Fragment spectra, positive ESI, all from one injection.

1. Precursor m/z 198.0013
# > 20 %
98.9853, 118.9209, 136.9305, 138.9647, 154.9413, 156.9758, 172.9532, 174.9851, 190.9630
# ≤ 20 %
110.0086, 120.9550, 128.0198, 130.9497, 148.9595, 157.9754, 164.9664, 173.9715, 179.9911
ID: Likely inorganic or metal-containing ion. Retention 15 s.

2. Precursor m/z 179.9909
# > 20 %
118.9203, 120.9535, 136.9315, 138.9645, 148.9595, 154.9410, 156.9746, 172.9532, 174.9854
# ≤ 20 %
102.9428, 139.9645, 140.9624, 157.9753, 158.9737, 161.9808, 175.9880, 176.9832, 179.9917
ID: Likely inorganic or metal-containing ion. Retention 16 s.

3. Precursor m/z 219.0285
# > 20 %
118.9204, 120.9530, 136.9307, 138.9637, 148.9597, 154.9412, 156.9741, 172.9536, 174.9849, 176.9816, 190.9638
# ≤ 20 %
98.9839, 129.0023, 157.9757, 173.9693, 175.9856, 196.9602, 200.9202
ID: Likely inorganic or metal-containing ion. Retention 16 s.

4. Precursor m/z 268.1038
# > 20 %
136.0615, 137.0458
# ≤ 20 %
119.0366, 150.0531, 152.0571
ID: Tentatively Adenosine, Nc1ncnc2c1ncn2C1OC(CO)C(O)C1O (C10H13N5O4, [M+H]+). Retention 22 s.
Possible structures for C10H13N5O4 [M+H]+ (probability): 0.65 Adenosine, Nc1ncnc2c1ncn2C1OC(CO)C(O)C1O | 0.03 2'-Deoxyguanosine, N=c1nc(O)c2ncn(C3CC(O)C(CO)O3)c2[nH]1 | 0.32 other
Peak assignments: 152.0571 C5H6N5O+ | 136.0615 C5H6N5+

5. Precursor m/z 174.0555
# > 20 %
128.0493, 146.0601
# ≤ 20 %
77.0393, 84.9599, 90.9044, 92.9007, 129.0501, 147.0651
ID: Tentatively 2-quinolinecarboxylic acid, O=C(O)c1ccc2ccccc2n1 (C10H7NO2, [M+H]+). Retention 81 s.
Possible structures for C10H7NO2 [M+H]+ (probability): 0.64 2-quinolinecarboxylic acid, O=C(O)c1ccc2ccccc2n1 | 0.36 other
Peak assignments: 146.0601 C9H8NO+ | 128.0493 C9H6N+ | 77.0393 C6H5+

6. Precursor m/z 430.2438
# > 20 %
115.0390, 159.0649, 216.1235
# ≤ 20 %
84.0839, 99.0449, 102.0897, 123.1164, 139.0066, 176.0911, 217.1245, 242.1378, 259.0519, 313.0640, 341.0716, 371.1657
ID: Likely COC(=O)CCC(=O)OCCN1C(C)(C)CC(OC(=O)CCC(=O)OC)CC1(C)C (C21H35NO8, [M+H]+). Retention 209 s.
Possible structures for C21H35NO8 [M+H]+ (probability): 0.77 COC(=O)CCC(=O)OCCN1C(C)(C)CC(OC(=O)CCC(=O)OC)CC1(C)C | 0.23 other
Peak assignments: 242.1378 C12H20NO4+ | 216.1235 C10H18NO4+ | 176.0911 C7H14NO4+ | 159.0649 C7H11O4+ | 123.1164 C9H15+ | 115.0390 C5H7O3+ | 99.0449 C5H7O2+

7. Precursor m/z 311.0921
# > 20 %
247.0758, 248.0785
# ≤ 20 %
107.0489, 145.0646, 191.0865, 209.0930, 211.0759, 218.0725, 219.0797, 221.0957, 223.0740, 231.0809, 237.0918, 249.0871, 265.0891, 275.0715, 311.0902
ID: C18H15O5+; most likely C18H14O5 as [M+H]+. No structure assigned. Retention 210 s.
Peak assignments: 311.0902 precursor | 275.0715 C18H11O3+ | 247.0758 C17H11O2+ | 237.0918 C16H13O2+ | 231.0809 C17H11O+ | 223.0740 C15H11O2+ | 221.0957 C16H13O+ | 219.0797 C16H11O+ | 211.0759 C14H11O2+ | 191.0865 C15H11+ | 145.0646 C10H9O+ | 107.0489 C7H7O+

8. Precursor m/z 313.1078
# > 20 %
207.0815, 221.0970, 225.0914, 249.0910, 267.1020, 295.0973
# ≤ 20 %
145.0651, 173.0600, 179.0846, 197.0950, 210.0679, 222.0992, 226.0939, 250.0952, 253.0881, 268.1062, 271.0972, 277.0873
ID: C18H17O5+; most likely C18H16O5 as [M+H]+. No structure assigned. Retention 224 s.
Peak assignments: 295.0973 C18H15O4+ | 277.0873 C18H13O3+ | 271.0972 C16H15O4+ | 267.1020 C17H15O3+ | 249.0910 C17H13O2+ | 225.0914 C15H13O2+ | 221.0970 C16H13O+ | 207.0815 C15H11O+ | 173.0600 C11H9O2+ | 145.0651 C10H9O+

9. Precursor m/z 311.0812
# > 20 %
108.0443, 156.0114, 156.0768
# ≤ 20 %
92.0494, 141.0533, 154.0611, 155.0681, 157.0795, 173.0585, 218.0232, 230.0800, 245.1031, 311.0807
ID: Likely Sulfadimethoxine, COc1cc(NS(=O)(=O)c2ccc(N)cc2)nc(OC)n1 (C12H14N4O4S, [M+H]+). Retention 233 s.
Possible structures for C12H14N4O4S [M+H]+ (probability): 0.79 Sulfadimethoxine, COc1cc(NS(=O)(=O)c2ccc(N)cc2)nc(OC)n1 | 0.09 sulphamoprine, COc1cc(OC)nc(NS(=O)(=O)c2ccc(N)cc2)n1 | 0.05 Sulfadoxine, COc1ncnc(NS(=O)(=O)c2ccc(N)cc2)c1OC | 0.07 other
Peak assignments: 311.0807 precursor | 245.1031 C12H13N4O2+ | 218.0232 C6H8N3O4S+ | 156.0768 C6H10N3O2+ | 156.0114 C6H6NO2S+ | 154.0611 C6H8N3O2+ | 108.0443 C6H6NO+ | 92.0494 C6H6N+

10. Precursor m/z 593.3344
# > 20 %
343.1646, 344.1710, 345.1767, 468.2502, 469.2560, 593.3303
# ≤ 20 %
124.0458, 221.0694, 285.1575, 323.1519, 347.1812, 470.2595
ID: C33H45N4O6+; most likely C33H44N4O6 as [M+H]+. No structure assigned. Class: Tetrapyrroles and derivatives. Retention 250 s.
Possible structures for C33H44N4O6 [M+H]+ (probability): 0.16 CCC1=C(C)C(Cc2[nH]c(C=C3N=C(CC4NC(=O)C(C)C4CC)C(C)=C3CCC(=O)O)c(CCC(=O)O)c2C)NC1=O (in silico) | 0.84 other
Peak assignments: 593.3303 precursor | 469.2560 C28H37O6+ | 343.1646 C19H23N2O4+ | 221.0694 C14H9N2O+

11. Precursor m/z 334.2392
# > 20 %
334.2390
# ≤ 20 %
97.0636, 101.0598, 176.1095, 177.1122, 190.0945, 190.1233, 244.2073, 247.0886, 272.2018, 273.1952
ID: Composition C20H32NO3+; not identified further. This scan alone may not settle the call. Retention 256 s.
Peak assignments: 334.2390 precursor | 272.2018 C18H26NO+ | 244.2073 C17H26N+ | 190.1233 C12H16NO+ | 101.0598 C5H9O2+ | 97.0636 C6H9O+

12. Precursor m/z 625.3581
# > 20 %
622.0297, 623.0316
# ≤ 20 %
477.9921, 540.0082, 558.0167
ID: Best ion formula, uncertain: C34H49N4O7+. This scan alone may not settle the call. Some main peaks are unassigned, so the spectrum may be mixed. Retention 259 s.

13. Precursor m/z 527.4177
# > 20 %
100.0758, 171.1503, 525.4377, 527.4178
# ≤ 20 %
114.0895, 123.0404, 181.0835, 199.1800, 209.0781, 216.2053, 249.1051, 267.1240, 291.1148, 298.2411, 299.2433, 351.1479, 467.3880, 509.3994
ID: Composition C28H55N4O5+; not identified further. This scan alone may not settle the call. Retention 263 s.

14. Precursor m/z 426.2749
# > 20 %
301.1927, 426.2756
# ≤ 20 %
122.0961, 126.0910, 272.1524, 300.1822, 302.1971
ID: Best ion formula, uncertain: C25H36N3O3+. Retention 266 s.
Peak assignments: 426.2756 precursor | 126.0910 C7H12NO+ | 122.0961 C8H12N+

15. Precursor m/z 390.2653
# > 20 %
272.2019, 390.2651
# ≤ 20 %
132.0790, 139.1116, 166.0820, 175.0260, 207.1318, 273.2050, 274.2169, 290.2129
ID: Composition C23H36NO4+; not identified further. This scan alone may not settle the call. Retention 269 s.
Peak assignments: 390.2651 precursor | 290.2129 C18H28NO2+ | 274.2169 C18H28NO+ | 272.2019 C18H26NO+ | 139.1116 C9H15O+

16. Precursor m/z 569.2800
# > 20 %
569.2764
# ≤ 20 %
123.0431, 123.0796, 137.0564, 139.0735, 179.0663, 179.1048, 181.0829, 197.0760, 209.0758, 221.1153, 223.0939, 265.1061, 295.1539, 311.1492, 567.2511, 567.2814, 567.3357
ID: Tentatively C=CC1C2=Cc3[nH]c(c(CCC(=O)O)c3C)C=c3[nH]c(c(C)c3CCC(=O)O)=Cc3[nH]c(c(=CO)c3C)=CC(=C1C)N2 (C33H36N4O5, [M+H]+). This scan alone may not settle the call. Retention 387 s.
Possible structures for C33H36N4O5 [M+H]+ (probability): 0.53 C=CC1C2=Cc3[nH]c(c(CCC(=O)O)c3C)C=c3[nH]c(c(C)c3CCC(=O)O)=Cc3[nH]c(c(=CO)c3C)=CC(=C1C)N2 | 0.47 other
Peak assignments: 569.2764 precursor | 311.1492 C17H19N4O2+ | 123.0796 C8H11O+

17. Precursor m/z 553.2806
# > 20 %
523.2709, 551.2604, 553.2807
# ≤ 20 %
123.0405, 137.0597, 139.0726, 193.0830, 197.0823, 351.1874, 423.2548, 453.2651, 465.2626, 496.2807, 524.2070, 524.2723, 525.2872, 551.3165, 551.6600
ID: Best ion formula, uncertain: C30H42NaO8+. This scan alone may not settle the call. Retention 410 s.

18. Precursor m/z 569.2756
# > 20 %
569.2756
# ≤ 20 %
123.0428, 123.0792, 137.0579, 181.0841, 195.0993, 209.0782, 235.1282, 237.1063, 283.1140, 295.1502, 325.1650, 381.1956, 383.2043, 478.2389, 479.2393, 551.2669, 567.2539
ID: Best ion formula, uncertain: C33H37N4O5+. This scan alone may not settle the call. Retention 425 s.
Peak assignments: 569.2756 precursor | 551.2669 C33H35N4O4+ | 478.2389 C32H32NO3+ | 383.2043 C21H27N4O3+ | 381.1956 C26H25N2O+ | 325.1650 C18H21N4O2+

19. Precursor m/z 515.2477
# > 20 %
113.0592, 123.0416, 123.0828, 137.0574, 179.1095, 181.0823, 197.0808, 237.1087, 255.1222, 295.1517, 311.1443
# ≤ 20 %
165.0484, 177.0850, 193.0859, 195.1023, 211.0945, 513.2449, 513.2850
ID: C23H40NaO11+; most likely C23H40O11 as [M+Na]+. No structure assigned. This scan alone may not settle the call. Retention 427 s.
Peak assignments: 311.1443 C14H24NaO6+ | 211.0945 C9H16NaO4+ | 113.0592 C6H9O2+

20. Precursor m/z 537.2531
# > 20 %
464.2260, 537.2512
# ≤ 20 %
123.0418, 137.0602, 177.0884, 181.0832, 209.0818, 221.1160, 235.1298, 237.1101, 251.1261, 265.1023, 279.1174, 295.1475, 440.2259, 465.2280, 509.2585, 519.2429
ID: Best ion formula, uncertain: C32H33N4O4+. This scan alone may not settle the call. Retention 448 s.
Possible structures for C32H32N4O4 [M+H]+ (probability): 0.07 C=Cc1c(C)c2cc3nc(cc4[nH]c(cc5nc(cc1[nH]2)C(C)=C5CC)c(C)c4C(=O)O)C(CCC(=O)O)=C3C | 0.04 CCC1=C(C)C2=CC3=NC(=CC4=NC(=CC5=NC(=CC1=N2)C(C)=C5)C(C)=C4CCC(=O)O)C(CCC(=O)O)=C3C | 0.89 other
Peak assignments: 537.2512 precursor | 279.1174 C22H15+ | 265.1023 C21H13+ | 221.1160 C13H17O3+

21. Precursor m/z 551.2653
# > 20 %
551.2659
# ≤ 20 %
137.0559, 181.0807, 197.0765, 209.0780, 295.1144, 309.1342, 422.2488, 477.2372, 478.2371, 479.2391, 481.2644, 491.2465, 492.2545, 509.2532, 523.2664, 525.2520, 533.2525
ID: Best ion formula, uncertain: C33H35N4O4+. Class: Tetrapyrroles and derivatives. Retention 458 s.
Peak assignments: 551.2659 precursor | 533.2525 C33H33N4O3+ | 525.2520 C31H33N4O4+ | 523.2664 C32H35N4O3+ | 509.2532 C31H33N4O3+ | 491.2465 C31H31N4O2+ | 478.2371 C32H32NO3+ | 422.2488 C30H32NO+ | 309.1342 C17H17N4O2+

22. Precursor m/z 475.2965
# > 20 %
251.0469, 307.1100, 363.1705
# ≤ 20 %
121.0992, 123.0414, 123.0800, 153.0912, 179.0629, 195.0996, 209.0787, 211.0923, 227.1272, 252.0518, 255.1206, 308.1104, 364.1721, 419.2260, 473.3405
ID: Tentatively bis(2,4-ditert-butylphenyl) hydrogen phosphate, CC(C)(C)c1ccc(OP(=O)(O)Oc2ccc(C(C)(C)C)cc2C(C)(C)C)c(C(C)(C)C)c1 (C28H43O4P, [M+H]+). Retention 481 s.
Possible structures for C28H43O4P [M+H]+ (probability): 0.67 bis(2,4-ditert-butylphenyl) hydrogen phosphate, CC(C)(C)c1ccc(OP(=O)(O)Oc2ccc(C(C)(C)C)cc2C(C)(C)C)c(C(C)(C)C)c1 | 0.33 other
Peak assignments: 363.1705 C20H28O4P+ | 307.1100 C16H20O4P+ | 123.0800 C8H11O+

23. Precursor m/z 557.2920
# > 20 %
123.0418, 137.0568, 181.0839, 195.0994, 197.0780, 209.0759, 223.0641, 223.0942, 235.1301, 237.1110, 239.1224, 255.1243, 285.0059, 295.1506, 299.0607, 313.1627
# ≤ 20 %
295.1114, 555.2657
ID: No confident formula. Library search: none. Retention 499 s.

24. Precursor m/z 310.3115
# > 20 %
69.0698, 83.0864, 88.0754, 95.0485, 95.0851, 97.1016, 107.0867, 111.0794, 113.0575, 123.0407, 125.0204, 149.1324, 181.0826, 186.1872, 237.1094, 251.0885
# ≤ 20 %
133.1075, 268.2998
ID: Composition C20H40NO+; not identified further. This scan alone may not settle the call. Retention 543 s.

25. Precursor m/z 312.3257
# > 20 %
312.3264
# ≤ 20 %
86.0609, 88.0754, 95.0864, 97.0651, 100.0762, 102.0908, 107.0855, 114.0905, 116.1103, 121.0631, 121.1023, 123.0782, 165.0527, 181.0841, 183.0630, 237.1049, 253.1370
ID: Composition C20H42NO+; not identified further. This scan alone may not settle the call. Retention 546 s.

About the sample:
Sample origin: Ceratotherium simum simum
Acquired on: maXis
Study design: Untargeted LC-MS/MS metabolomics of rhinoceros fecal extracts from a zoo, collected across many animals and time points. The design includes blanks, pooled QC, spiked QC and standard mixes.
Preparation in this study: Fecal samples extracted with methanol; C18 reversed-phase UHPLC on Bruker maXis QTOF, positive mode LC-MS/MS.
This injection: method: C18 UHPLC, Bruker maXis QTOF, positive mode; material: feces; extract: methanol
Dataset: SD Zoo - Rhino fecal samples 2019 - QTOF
